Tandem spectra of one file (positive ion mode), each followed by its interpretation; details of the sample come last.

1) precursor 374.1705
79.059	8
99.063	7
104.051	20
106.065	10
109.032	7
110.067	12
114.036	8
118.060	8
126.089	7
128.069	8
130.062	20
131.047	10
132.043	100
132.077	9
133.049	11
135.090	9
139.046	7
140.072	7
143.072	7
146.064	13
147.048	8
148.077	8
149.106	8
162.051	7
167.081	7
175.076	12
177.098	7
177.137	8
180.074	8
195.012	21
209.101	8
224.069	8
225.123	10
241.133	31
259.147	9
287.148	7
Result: Low-mass fragments fit 106.065 C7H8N+. Observed at 2.9 min.

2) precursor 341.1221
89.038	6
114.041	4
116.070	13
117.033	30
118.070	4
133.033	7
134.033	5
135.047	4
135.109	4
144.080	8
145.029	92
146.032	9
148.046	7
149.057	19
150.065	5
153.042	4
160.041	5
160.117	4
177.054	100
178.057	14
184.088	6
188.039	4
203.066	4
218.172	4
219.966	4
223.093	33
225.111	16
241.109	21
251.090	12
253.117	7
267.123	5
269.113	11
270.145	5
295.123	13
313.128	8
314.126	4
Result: Main product ions: 177.054 C10H9O3+, 145.029 C9H5O2+, 117.033 C8H5O+. Ion C16H21O8+, likely [M+H]+ of C16H20O8; structure open. Class: Cinnamic acids and derivatives. Observed at 3.3 min.
Ranked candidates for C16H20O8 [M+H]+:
- COc1cc(C=CC(=O)OCC2OC(OC)C(O)C2O)ccc1O 0.15
- COc1ccc(C=CC(=O)OC2CC(O)C(O)C(O)C2O)cc1O 0.09
- COc1cc(C=CC(=O)OC2CC(O)C(O)C(O)C2O)ccc1O 0.08
- COc1cc(C=CC(=O)OC2C(C)OC(O)C(O)C2O)ccc1O 0.06
- COc1cc(C=CC(=O)OC2C(O)C(C)OC(O)C2O)ccc1O 0.05
- something else 0.57

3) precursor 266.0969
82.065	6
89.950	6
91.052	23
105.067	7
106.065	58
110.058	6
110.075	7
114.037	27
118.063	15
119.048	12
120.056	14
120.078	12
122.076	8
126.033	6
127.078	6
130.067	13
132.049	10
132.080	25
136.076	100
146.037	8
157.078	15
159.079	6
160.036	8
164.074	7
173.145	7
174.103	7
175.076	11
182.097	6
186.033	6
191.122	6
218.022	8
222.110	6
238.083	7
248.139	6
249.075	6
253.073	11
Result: Low-mass fragments fit 136.076 C8H10NO+, 106.065 C7H8N+, 82.065 C5H8N+. Often a marker: 136.076 (tyrosine immonium); isomers are possible. Observed at 3.5 min.

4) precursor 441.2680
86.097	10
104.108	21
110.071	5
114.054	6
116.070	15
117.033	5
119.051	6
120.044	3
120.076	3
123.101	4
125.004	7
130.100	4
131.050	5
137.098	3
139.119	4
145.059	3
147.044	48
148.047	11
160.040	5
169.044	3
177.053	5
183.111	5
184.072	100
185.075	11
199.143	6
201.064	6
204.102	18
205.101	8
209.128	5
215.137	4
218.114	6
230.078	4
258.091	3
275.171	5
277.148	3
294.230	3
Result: Low-mass fragments fit 116.070 C5H10NO2+, 104.108 C5H14NO+, 86.097 C5H12N+. Often a marker: 104.108 (choline); isomers are possible. Observed at 3.6 min.

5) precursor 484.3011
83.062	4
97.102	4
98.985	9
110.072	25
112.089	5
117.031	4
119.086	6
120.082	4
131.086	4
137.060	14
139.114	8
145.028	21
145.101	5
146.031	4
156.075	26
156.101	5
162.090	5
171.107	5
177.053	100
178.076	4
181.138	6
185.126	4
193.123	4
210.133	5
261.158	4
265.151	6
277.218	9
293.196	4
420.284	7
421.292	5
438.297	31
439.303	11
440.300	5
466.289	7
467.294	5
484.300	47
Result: Neutral losses: CH2O2 to 438.297. Low-mass fragments fit 137.060 C8H9O2+, 119.086 C9H11+. Observed at 4.2 min.

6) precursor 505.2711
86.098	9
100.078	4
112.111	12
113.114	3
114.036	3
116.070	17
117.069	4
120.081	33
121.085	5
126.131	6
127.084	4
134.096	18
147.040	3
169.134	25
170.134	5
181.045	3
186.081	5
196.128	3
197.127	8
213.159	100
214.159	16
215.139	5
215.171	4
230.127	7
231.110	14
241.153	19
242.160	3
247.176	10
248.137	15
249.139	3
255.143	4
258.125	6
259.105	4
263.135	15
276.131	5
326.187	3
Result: Low-mass fragments fit 169.134 C9H17N2O+, 134.096 C9H12N+, 120.081 C8H10N+. Often a marker: 120.081 (phenylalanine immonium); isomers are possible. Candidate ion formulas, none certain: C27H41N2O5S+ (score 0.12, explains 90%). Observed at 4.2 min.

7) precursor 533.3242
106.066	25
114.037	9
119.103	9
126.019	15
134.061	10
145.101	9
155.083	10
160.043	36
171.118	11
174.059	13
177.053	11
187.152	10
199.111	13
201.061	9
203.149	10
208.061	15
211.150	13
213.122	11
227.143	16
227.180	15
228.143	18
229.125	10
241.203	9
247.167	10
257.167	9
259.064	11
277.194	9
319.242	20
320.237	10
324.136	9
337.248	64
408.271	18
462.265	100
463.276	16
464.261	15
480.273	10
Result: Assigned ions: 462.265 C26H40NO4S+, 337.248 C19H33N2O3+, 228.143 C12H22NOS+, 160.043 C6H10NO2S+. [M+NH4]+ of C26H45NO7S; best candidate, uncertain: Taurocholic acid, CC(CCC(=O)NCCS(=O)(=O)O)C1CCC2C3C(O)CC4CC(O)CCC4(C)C3CC(O)C12C. Class: Steroids and steroid derivatives. Observed at 4.5 min.
Ranked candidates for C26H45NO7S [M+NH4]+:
- Taurocholic acid, CC(CCC(=O)NCCS(=O)(=O)O)C1CCC2C3C(O)CC4CC(O)CCC4(C)C3CC(O)C12C 0.66
- CC(CCC(=O)NCCS(=O)(=O)O)C1CCC2C3(O)CCC4CC(O)CCC4(C)C3CC(O)C12C 0.15
- CC1CC(O)CC2CC(O)C3C(CC(O)C4(C)C(C(C)CCC(=O)NCCS(=O)(=O)O)CCC34)C12 0.04
- something else 0.15

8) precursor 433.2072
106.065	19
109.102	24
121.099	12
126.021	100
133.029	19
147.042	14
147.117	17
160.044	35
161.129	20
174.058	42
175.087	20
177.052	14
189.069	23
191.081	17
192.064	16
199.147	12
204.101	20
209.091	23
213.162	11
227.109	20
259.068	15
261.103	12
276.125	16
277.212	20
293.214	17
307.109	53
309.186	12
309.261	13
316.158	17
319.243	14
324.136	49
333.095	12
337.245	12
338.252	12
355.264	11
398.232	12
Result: Neutral losses: C12H20O10 to 109.102. Low-mass fragments fit 147.117 C11H15+, 109.102 C8H13+, 106.065 C7H8N+. Observed at 4.6 min.

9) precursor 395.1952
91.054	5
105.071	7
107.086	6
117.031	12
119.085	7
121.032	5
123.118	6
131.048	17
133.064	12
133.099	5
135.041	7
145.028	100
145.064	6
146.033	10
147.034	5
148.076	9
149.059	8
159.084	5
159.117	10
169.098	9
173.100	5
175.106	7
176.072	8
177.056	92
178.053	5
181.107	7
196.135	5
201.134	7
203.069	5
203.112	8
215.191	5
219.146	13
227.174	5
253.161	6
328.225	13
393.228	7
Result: Fragments: 159.117 C12H15+, 149.059 C9H9O2+, 148.076 C9H10NO+, 145.028 C9H5O2+, 133.064 C9H9O+, 131.048 C9H7O+. Ion C23H27N2O4+, likely [M+H]+ of C23H26N2O4; structure open. Observed at 4.9 min.

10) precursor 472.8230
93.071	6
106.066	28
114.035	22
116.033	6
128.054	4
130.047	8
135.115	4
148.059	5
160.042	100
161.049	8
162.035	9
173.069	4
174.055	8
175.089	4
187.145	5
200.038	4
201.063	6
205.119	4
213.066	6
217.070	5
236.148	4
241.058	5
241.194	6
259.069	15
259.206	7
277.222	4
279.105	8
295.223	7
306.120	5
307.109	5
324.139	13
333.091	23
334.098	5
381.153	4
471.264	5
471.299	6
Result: Low-mass fragments fit 116.033 C4H6NO3+, 106.066 C7H8N+. Observed at 5.0 min.

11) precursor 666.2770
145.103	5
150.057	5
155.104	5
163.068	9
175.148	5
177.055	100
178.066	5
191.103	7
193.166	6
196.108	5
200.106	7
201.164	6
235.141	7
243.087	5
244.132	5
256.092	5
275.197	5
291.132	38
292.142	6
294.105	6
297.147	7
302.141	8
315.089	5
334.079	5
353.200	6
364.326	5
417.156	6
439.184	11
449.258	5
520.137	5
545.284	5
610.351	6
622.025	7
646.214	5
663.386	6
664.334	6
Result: Ion formula probably C38H40N3O8+. Another ion of the same compound would help confirm this. Observed at 5.1 min.

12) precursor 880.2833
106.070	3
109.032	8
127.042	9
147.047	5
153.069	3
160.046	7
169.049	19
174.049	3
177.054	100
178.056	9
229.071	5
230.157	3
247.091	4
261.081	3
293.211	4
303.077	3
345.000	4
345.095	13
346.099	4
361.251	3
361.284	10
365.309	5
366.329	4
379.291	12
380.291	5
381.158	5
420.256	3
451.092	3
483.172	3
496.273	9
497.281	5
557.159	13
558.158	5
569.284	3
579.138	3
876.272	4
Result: Ion formula probably C40H50NO21+. Observed at 5.3 min.
Ranked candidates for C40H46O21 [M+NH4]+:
- COc1cc(C=CC(=O)OCC2OC(COC(C)=O)(OC3OC(COC(C)=O)C(OC(C)=O)C(O)C3OC(C)=O)C(OC(=O)C=Cc3ccc(O)c(OC)c3)C2O)ccc1O 0.23
- COc1cc(C=CC(=O)OCC2OC(COC(C)=O)(OC3OC(COC(C)=O)C(OC(C)=O)C(OC(C)=O)C3O)C(OC(=O)C=Cc3ccc(O)c(OC)c3)C2O)ccc1O 0.09
- COc1cc(C=CC(=O)OCC2OC(COC(C)=O)(OC3OC(COC(C)=O)C(O)C(OC(C)=O)C3OC(C)=O)C(OC(=O)C=Cc3ccc(O)c(OC)c3)C2O)ccc1O 0.08
- something else 0.60

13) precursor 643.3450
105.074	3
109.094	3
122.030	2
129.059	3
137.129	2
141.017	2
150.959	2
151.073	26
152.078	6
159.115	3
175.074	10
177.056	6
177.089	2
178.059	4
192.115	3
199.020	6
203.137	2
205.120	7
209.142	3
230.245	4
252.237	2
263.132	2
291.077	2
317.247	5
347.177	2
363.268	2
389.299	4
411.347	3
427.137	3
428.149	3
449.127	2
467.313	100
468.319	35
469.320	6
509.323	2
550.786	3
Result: Neutral losses: C6H8O6 to 467.313. Main product ions: 175.074 C11H11O2+, 151.073 C7H12NaO2+. Ion C34H52NaO10+, likely [M+Na]+ of C34H52O10; structure open. Observed at 6.0 min.

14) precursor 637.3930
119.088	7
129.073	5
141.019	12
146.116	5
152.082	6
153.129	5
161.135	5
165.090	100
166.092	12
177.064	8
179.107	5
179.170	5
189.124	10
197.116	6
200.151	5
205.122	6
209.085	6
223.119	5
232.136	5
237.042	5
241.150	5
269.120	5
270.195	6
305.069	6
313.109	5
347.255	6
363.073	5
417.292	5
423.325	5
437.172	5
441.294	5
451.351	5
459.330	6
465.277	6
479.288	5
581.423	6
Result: Fragments: 205.122 C13H17O2+, 165.090 C10H13O2+, 141.019 C6H5O4+. Ion formula probably C35H57O10+. Observed at 6.2 min.

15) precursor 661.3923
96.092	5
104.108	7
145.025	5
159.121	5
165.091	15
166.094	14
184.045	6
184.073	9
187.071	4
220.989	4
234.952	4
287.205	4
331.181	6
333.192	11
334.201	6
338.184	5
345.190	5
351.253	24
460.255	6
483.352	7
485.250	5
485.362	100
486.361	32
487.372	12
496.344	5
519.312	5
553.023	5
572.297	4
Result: Neutral losses: C6H8O6 to 485.362. Ion formula probably C35H58NaO10+. This scan alone may not settle the call. Observed at 6.6 min.

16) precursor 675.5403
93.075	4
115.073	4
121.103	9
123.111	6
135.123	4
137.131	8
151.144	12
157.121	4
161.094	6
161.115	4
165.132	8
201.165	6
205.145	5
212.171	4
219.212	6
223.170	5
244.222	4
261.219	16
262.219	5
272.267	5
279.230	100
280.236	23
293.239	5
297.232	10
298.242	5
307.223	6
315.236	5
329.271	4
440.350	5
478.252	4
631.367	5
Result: A weak lead: PE-Cer 35:1;O2, C37H75N2O6P, [M+H]+. This scan alone may not settle the call. Observed at 7.5 min.

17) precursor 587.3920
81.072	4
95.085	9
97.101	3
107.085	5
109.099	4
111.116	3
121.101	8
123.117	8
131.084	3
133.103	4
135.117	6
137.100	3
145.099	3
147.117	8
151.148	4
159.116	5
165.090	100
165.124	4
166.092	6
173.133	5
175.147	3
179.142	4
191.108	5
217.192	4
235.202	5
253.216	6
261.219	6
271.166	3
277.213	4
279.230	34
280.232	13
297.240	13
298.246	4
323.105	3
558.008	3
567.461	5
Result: Low-mass fragments fit 147.117 C11H15+, 123.117 C9H15+, 95.085 C7H11+. Observed at 7.5 min.

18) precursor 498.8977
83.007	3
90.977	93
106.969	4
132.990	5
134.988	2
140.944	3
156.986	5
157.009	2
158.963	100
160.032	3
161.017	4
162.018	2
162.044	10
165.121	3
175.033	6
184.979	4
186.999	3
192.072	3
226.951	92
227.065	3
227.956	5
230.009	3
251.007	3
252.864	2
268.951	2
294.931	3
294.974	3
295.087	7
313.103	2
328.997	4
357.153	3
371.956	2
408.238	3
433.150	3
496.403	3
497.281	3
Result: Likely inorganic or metal-containing ion. Observed at 12.2 min.

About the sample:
Species: Mus musculus
Mass spectrometer: maXis
Preparation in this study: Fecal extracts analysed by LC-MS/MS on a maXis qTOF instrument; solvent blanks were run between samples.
Time: week 2, t=0
Material: feces
Method: maXis qTOF, LC-MS/MS
Treatment: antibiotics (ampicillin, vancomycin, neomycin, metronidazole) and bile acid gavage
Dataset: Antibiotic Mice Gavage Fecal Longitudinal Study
Keywords: Bile Acids, Gavage Mice, Fecal Longitudinal
